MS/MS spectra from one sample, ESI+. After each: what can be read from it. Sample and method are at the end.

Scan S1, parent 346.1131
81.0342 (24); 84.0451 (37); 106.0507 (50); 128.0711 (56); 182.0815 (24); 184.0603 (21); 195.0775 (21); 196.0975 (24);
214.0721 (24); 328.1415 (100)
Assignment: Ion formula probably C14H20NO9+. This ion alone may not settle the call. Retention time: 3.4 min.
Peak formulas, by exact mass: 81.0342 = C5H5O+; 84.0451 = C4H6NO+; 106.0507 = C3H8NO3+; 128.0711 = C6H10NO2+; 182.0815 = C9H12NO3+; 184.0603 = C8H10NO4+; 196.0975 = C10H14NO3+; 214.0721 = C9H12NO5+

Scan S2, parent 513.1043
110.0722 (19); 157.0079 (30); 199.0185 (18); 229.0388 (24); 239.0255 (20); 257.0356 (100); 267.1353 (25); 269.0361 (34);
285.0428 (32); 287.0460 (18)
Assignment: Low-mass fragments fit 110.0722 C5H8N3+. Possible markers: 110.0722 (histidine immonium). Retention time: 3.4 min.

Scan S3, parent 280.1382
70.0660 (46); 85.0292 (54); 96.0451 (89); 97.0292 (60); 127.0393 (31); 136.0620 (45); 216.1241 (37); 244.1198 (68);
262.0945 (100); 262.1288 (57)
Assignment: Likely formula C11H21NO7 ([M+H]+, ion C11H22NO7+). Retention time: 3.4 min.
Peak formulas, by exact mass: 70.0660 = C4H8N+; 85.0292 = C4H5O2+; 96.0451 = C5H6NO+; 97.0292 = C5H5O2+; 127.0393 = C6H7O3+; 136.0620 = C4H10NO4+; 216.1241 = C10H18NO4+ (CH2O2 + H2O lost); 244.1198 = C11H18NO5+ (2 H2O lost); 262.1288 = C11H20NO6+ (H2O lost)

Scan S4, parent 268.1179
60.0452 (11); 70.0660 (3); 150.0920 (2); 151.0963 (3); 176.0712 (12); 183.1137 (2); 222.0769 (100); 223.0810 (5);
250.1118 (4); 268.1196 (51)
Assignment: Ion formula probably C13H18NO5+. This scan alone may not settle the call. Retention time: 3.4 min.
Peak formulas, by exact mass: 60.0452 = C2H6NO+; 176.0712 = C10H10NO2+ (C3H8O3 lost); 222.0769 = C11H12NO4+ (C2H6O lost); 268.1196 = precursor

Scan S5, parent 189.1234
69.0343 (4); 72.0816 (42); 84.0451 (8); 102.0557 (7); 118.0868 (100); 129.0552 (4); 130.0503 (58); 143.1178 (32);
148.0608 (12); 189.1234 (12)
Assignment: Likely formula C8H16N2O3 ([M+H]+, ion C8H17N2O3+). Retention time: 3.4 min.
Peak formulas, by exact mass: 72.0816 = C4H10N+; 84.0451 = C4H6NO+; 102.0557 = C4H8NO2+ (C4H9NO lost); 118.0868 = C5H12NO2+ (C3H5NO lost); 130.0503 = C5H8NO3+ (C3H9N lost); 143.1178 = C7H15N2O+ (CH2O2 lost); 189.1234 = precursor

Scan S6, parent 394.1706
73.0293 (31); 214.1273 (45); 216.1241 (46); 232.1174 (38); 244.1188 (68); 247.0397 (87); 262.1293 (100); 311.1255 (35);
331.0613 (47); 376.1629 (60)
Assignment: Ion formula probably C16H28NO10+. Retention time: 3.4 min.
Peak formulas, by exact mass: 73.0293 = C3H5O2+; 216.1241 = C10H18NO4+; 244.1188 = C11H18NO5+; 262.1293 = C11H20NO6+; 376.1629 = C16H26NO9+ (H2O lost)

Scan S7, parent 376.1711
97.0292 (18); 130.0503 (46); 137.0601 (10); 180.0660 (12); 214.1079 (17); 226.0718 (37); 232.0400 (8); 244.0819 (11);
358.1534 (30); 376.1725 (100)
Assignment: Low-mass fragments fit 130.0503 C5H8NO3+, 97.0292 C5H5O2+. Retention time: 3.4 min.

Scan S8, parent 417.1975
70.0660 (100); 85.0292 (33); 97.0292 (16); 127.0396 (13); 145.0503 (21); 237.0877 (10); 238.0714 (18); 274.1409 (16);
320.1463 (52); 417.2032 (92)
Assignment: Tentative formulas, best first: C17H29N4O8+, score 0.87. The first would be C17H28N4O8 as [M+H]+. If C17H29N4O8+: assigned ions: 320.1463 C12H22N3O7+, 274.1409 C11H20N3O5+, 238.0714 C11H12NO5+, 237.0877 C11H13N2O4+, 145.0503 C6H9O4+, 127.0396 C6H7O3+, 97.0292 C5H5O2+, 85.0292 C4H5O2+, 70.0660 C4H8N+. Retention time: 3.4 min.

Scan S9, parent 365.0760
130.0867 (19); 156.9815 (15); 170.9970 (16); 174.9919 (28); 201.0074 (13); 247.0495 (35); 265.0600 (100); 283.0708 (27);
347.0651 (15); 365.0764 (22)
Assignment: Low-mass fragments fit 130.0867 C6H12NO2+. Retention time: 3.4 min.

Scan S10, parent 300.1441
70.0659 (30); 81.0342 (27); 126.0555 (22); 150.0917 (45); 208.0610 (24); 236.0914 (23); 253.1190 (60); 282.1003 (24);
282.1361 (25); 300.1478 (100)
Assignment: Neutral losses: H2O to 282.1361. Low-mass fragments fit 150.0917 C9H12NO+, 126.0555 C6H8NO2+, 81.0342 C5H5O+, 70.0659 C4H8N+. Possible markers: 70.0659 (proline immonium). Retention time: 3.4 min.

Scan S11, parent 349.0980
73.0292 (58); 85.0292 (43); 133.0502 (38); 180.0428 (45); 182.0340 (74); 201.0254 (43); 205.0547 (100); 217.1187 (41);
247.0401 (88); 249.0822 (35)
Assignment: Low-mass fragments fit 133.0502 C5H9O4+, 85.0292 C4H5O2+, 73.0292 C3H5O2+. Retention time: 3.4 min.

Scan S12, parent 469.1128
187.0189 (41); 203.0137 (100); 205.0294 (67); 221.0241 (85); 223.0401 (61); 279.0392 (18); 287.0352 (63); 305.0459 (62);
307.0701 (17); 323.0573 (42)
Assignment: Neutral losses: C6H10O4 to 323.0573. Retention time: 3.4 min.

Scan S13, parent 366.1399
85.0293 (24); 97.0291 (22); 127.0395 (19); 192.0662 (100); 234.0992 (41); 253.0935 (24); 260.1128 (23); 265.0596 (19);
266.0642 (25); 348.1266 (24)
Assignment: Ion formula probably C14H24NO10+. Retention time: 3.4 min.
Peak formulas, by exact mass: 85.0293 = C4H5O2+; 97.0291 = C5H5O2+; 127.0395 = C6H7O3+; 192.0662 = C10H10NO3+; 234.0992 = C9H16NO6+; 253.0935 = C9H17O8+; 265.0596 = C12H11NO6+•

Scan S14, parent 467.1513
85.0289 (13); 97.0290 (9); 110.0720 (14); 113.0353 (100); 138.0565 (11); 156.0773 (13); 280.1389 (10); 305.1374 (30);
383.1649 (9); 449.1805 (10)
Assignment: Low-mass fragments fit 156.0773 C6H10N3O2+, 113.0353 C4H5N2O2+, 110.0720 C5H8N3+, 97.0290 C5H5O2+, 85.0289 C4H5O2+. Retention time: 3.4 min.

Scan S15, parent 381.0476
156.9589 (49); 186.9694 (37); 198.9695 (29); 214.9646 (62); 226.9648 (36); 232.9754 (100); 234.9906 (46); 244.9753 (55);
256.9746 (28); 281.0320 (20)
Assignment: Neutral losses: C6H10O4 to 234.9906. Retention time: 3.4 min.

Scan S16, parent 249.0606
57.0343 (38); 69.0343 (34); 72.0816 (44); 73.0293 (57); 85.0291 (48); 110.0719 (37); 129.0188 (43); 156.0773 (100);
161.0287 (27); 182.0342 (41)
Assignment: Ion formula probably C9H13O8+. Retention time: 3.4 min.

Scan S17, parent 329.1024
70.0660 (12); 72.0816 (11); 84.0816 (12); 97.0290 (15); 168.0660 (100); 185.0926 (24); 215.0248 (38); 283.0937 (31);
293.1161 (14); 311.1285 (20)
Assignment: Low-mass fragments fit 168.0660 C8H10NO3+, 97.0290 C5H5O2+, 84.0816 C5H10N+, 72.0816 C4H10N+, 70.0660 C4H8N+. Retention time: 3.4 min.

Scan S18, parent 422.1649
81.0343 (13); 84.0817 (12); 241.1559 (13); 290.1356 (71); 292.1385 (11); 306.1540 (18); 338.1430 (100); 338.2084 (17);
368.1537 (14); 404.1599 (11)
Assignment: Low-mass fragments fit 81.0343 C5H5O+. Retention time: 3.4 min.

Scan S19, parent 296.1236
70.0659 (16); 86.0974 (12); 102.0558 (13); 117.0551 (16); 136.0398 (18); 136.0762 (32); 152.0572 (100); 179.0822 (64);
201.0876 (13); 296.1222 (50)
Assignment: Low-mass fragments fit 136.0762 C8H10NO+, 117.0551 C5H9O3+, 102.0558 C4H8NO2+, 70.0659 C4H8N+. Possible markers: 136.0762 (tyrosine immonium), 70.0659 (proline immonium). Retention time: 3.4 min.

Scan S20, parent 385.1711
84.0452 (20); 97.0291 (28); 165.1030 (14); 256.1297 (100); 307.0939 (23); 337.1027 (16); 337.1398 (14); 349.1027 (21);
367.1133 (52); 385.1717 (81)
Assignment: Neutral losses: C5H7NO3 to 256.1297. Low-mass fragments fit 165.1030 C9H13N2O+, 97.0291 C5H5O2+, 84.0452 C4H6NO+. Possible markers: 84.0452 (glutamate or glutamine fragment). Retention time: 3.4 min.

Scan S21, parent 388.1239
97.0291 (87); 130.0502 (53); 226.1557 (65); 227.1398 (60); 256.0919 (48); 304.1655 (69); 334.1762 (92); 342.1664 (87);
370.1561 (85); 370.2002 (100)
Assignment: Ion formula probably C16H22NO10+. Retention time: 3.4 min.

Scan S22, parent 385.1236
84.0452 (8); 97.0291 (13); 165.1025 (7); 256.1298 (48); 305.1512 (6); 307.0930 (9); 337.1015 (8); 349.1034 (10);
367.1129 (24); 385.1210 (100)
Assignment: Neutral losses: 2 H2O to 349.1034. Low-mass fragments fit 97.0291 C5H5O2+, 84.0452 C4H6NO+. Possible markers: 84.0452 (glutamate or glutamine fragment). Retention time: 3.4 min.

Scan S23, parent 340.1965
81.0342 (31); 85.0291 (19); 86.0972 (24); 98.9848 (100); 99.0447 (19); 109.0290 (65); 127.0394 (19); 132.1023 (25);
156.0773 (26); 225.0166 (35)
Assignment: Low-mass fragments fit 156.0773 C6H10N3O2+, 132.1023 C6H14NO2+, 127.0394 C6H7O3+, 109.0290 C6H5O2+, 99.0447 C5H7O2+, 86.0972 C5H12N+, 85.0291 C4H5O2+, 81.0342 C5H5O+. Possible markers: 86.0972 (leucine or isoleucine immonium). Retention time: 3.4 min.

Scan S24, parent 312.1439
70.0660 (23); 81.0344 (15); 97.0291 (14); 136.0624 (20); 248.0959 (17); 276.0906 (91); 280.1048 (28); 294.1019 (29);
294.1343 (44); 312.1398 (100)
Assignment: Neutral losses: H2O to 294.1343. Low-mass fragments fit 136.0624 C5H6N5+, 97.0291 C5H5O2+, 81.0344 C5H5O+, 70.0660 C4H8N+. Possible markers: 136.0624 (protonated adenine), 70.0660 (proline immonium). Retention time: 3.4 min.

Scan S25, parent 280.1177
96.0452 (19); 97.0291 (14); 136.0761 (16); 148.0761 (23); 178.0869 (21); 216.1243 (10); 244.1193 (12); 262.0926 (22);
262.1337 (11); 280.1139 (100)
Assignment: Neutral losses: C5H8O4 to 148.0761. Low-mass fragments fit 136.0761 C8H10NO+, 97.0291 C5H5O2+, 96.0452 C5H6NO+. Possible markers: 136.0761 (tyrosine immonium). Retention time: 3.4 min.

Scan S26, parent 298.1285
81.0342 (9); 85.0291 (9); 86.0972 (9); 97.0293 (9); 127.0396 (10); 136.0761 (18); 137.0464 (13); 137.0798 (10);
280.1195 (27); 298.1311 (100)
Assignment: Ion formula probably C14H20NO6+. Retention time: 3.4 min.
Peak formulas, by exact mass: 81.0342 = C5H5O+; 85.0291 = C4H5O2+; 86.0972 = C5H12N+; 97.0293 = C5H5O2+; 127.0396 = C6H7O3+; 136.0761 = C8H10NO+; 280.1195 = C14H18NO5+ (H2O lost); 298.1311 = precursor

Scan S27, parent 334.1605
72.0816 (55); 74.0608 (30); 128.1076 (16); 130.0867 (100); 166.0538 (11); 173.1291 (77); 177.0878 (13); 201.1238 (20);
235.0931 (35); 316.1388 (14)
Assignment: Ion formula probably C13H24N3O7+. This ion alone may not settle the call. Retention time: 3.4 min.
Peak formulas, by exact mass: 72.0816 = C4H10N+; 74.0608 = C3H8NO+; 128.1076 = C7H14NO+; 130.0867 = C6H12NO2+; 166.0538 = C11H6N2+•; 173.1291 = C8H17N2O2+; 177.0878 = C6H13N2O4+; 201.1238 = C9H17N2O3+; 235.0931 = C8H15N2O6+ (C5H9NO lost)

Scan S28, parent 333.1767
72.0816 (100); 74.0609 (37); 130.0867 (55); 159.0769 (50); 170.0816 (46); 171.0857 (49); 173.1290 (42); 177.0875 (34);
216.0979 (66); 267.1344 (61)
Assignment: Low-mass fragments fit 173.1290 C8H17N2O2+, 170.0816 C8H12NO3+, 159.0769 C6H11N2O3+, 130.0867 C6H12NO2+, 74.0609 C3H8NO+, 72.0816 C4H10N+. Retention time: 3.4 min.

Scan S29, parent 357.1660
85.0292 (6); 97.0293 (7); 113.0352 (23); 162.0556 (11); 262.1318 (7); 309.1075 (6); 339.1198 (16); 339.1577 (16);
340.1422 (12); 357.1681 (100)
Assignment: Ion formula probably C16H25N2O7+. Retention time: 3.5 min.
Peak formulas, by exact mass: 85.0292 = C4H5O2+; 97.0293 = C5H5O2+; 113.0352 = C4H5N2O2+; 162.0556 = C9H8NO2+; 262.1318 = C14H18N2O3+•; 339.1577 = C16H23N2O6+ (H2O lost); 357.1681 = precursor

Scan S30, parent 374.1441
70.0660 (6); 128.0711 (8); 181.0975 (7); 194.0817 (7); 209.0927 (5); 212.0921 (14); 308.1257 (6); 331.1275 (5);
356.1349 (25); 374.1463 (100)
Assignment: Ion formula probably C16H24NO9+. Retention time: 3.5 min.
Peak formulas, by exact mass: 70.0660 = C4H8N+; 128.0711 = C6H10NO2+; 194.0817 = C10H12NO3+; 212.0921 = C10H14NO4+; 331.1275 = C14H21NO8+•; 356.1349 = C16H22NO8+ (H2O lost); 374.1463 = precursor

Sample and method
Source given for the study: cereal vinegar sediment (food)
Instrument: Q Exactive HF-X
Method: positive mode, HSS T3, Q Exactive HF-X
Material: cereal vinegar sediment
Extract: 80% methanol
Data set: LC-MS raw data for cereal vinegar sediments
Tags: cereal vinegar sediment, LC-MS
Accession: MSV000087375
